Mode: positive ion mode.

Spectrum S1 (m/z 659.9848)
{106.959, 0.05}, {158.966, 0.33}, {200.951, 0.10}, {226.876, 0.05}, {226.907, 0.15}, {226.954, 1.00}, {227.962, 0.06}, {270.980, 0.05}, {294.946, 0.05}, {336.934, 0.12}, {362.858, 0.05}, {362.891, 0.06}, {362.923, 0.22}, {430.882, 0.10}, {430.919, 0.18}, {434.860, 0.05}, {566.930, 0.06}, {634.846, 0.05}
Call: Reads as inorganic or metal-containing ion. This scan alone may not settle the call. Confidence 0.78. RT 0.2 min.

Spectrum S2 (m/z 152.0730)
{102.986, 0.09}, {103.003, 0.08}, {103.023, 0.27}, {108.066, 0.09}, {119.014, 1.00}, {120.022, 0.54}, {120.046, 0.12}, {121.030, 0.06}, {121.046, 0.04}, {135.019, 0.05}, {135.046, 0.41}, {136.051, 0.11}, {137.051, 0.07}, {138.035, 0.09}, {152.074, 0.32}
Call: Mass differences fit NH3 to 135.046. RT 1.3 min.

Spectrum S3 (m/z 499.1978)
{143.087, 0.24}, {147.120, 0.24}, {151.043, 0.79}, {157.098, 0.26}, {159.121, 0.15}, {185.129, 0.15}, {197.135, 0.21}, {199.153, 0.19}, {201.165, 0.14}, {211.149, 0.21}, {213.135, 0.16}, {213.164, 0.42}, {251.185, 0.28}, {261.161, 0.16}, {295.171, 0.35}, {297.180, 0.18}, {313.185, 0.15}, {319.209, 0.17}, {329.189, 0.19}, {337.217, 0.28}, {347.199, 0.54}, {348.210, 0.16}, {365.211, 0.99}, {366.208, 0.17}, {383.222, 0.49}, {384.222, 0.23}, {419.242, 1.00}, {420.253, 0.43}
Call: Mass differences fit SO3 to 419.242. Fragments with one fitting formula: 143.087 C11H11+. RT 3.2 min.

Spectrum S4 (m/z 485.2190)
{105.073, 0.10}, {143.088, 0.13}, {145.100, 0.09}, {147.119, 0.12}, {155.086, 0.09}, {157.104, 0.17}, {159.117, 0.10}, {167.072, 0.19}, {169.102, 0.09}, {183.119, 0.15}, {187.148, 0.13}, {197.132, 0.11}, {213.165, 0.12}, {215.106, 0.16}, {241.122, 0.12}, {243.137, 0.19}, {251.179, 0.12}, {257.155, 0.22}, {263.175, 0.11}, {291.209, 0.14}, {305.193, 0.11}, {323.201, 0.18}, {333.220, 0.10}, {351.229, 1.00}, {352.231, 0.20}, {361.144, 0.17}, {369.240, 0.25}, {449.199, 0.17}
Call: Mass differences fit 2 H2O to 449.199. RT 3.3 min.

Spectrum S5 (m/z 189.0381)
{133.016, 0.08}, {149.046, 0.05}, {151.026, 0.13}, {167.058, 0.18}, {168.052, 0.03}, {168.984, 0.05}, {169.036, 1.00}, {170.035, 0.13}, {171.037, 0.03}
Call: Ion formula probably C5H10NaO6+. This ion alone may not settle the call. Some main peaks are unassigned, so the spectrum may be mixed. RT 3.1 min.

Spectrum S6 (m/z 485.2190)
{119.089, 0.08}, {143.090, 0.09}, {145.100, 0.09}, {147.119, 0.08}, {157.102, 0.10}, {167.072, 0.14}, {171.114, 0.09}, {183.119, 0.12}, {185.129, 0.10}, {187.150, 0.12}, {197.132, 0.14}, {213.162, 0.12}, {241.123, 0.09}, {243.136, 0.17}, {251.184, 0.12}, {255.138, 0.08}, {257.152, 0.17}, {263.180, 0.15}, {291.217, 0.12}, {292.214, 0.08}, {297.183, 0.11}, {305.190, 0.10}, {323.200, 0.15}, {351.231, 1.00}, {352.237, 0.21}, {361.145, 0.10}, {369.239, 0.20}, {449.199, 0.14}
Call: Mass differences fit 2 H2O to 449.199. Fragments with one fitting formula: 157.102 C12H13+. RT 3.3 min.

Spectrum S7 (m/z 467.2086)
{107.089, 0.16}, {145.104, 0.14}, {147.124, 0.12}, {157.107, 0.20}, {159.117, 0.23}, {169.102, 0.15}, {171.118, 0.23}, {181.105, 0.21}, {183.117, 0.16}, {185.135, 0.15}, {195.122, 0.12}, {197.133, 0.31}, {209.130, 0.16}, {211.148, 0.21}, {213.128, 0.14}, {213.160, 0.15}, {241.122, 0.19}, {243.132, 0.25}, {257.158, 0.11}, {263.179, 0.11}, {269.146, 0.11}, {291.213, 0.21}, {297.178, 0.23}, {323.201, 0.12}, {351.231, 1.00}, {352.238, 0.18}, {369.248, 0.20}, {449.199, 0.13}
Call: Mass differences fit H2O to 449.199. Fragments with one fitting formula: 169.102 C13H13+, 147.124 C5H15N4O+. RT 3.3 min.

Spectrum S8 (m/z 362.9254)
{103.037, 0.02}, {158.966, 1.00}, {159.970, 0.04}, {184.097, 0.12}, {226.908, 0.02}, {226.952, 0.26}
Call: Reads as inorganic or metal-containing ion. This scan alone may not settle the call. Confidence 0.78. RT 0.2 min.

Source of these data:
Source given for the study: animalia
Mass spectrometer: maXis
Preparation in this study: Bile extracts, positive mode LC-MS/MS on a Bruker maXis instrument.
Material: bile
Method: positive mode LC-MS/MS, maXis
Title: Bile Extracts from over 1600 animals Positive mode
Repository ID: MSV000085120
